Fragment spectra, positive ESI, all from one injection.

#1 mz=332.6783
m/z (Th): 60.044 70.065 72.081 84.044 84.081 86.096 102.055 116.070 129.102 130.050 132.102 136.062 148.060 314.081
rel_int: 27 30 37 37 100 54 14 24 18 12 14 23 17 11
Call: By mass alone: 132.102 C6H14NO2+, 130.050 C5H8NO3+, 129.102 C6H13N2O+, 116.070 C5H10NO2+, 102.055 C4H8NO2+, 86.096 C5H12N+, 84.081 C5H10N+, 84.044 C4H6NO+, 72.081 C4H10N+, 70.065 C4H8N+, 60.044 C2H6NO+. tR 1.1 min.

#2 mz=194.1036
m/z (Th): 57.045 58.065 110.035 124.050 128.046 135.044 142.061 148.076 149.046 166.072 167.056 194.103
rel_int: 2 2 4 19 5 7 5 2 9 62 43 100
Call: Ion formula probably C8H12N5O+. This spectrum alone may not be enough to confirm it. Confidence 0.84. tR 1.1 min.
Structure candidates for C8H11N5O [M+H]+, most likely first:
2-(dimethylamino)-3-methyl-7H-purin-6-one, CN(C)c1nc(=O)c2[nH]cnc2n1C (0.17)
CN(C)c1nc(O)c2c(ncn2C)n1 (0.10)
2-(dimethylamino)-9-methyl-1H-purin-6-one, CN(C)c1nc2c(ncn2C)c(=O)[nH]1 (0.07)
not listed (0.66)
Fragment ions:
110.035 C4H4N3O+ (C4H8N2 lost)
124.050 C5H6N3O+ (C3H6N2 lost)
149.046 C6H5N4O+ (C2H7N lost)
166.072 C6H8N5O+ (C2H4 lost)
194.103 C8H12N5O+ (precursor)

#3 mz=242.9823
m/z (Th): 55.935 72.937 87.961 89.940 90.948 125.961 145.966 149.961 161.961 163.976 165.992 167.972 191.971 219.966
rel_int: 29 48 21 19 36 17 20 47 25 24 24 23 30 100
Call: Likely inorganic or metal-containing ion. Confidence 0.80. tR 1.2 min.

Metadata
Species: Mus musculus
MS platform: Q Exactive
Preparation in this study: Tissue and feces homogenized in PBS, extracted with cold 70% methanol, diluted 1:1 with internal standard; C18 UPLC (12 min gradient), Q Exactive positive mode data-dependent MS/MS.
Genotype: wild type
Extract: 70% methanol
Material: feces
Study: BAAT knockout mouse metabolome
